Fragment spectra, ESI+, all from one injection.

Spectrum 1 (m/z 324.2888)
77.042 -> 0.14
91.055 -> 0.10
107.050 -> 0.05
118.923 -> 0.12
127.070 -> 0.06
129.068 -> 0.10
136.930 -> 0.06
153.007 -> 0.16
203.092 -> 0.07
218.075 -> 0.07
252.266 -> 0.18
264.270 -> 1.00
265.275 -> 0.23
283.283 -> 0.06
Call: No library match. Candidate ion formulas, none certain: C20H38NO2+ (39% of fragment height). Fragments with one fitting formula: 91.055 C7H7+. RT 7.4 min.

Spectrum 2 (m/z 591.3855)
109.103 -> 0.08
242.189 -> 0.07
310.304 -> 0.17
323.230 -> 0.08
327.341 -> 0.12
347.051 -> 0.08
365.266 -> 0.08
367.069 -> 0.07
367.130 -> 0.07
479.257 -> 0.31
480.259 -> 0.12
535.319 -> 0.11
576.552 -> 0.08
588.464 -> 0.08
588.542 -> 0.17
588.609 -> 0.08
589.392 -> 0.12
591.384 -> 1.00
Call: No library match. No confident formula. RT 9.6 min.

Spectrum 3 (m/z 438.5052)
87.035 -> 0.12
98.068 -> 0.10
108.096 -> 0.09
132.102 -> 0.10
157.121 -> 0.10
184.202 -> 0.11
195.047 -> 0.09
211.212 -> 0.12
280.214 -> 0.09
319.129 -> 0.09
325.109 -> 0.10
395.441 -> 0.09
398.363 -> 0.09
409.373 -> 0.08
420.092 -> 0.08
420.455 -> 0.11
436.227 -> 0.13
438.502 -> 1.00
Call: Ion formula probably C30H64N+. A better scan would help confirm this. RT 10.5 min.

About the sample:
Source given for the study: Homo sapiens
Mass spectrometer: maXis
Preparation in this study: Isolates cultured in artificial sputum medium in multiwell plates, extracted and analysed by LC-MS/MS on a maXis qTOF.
Material: culture
Medium: artificial sputum medium
Data set: CF Strains ASM Media
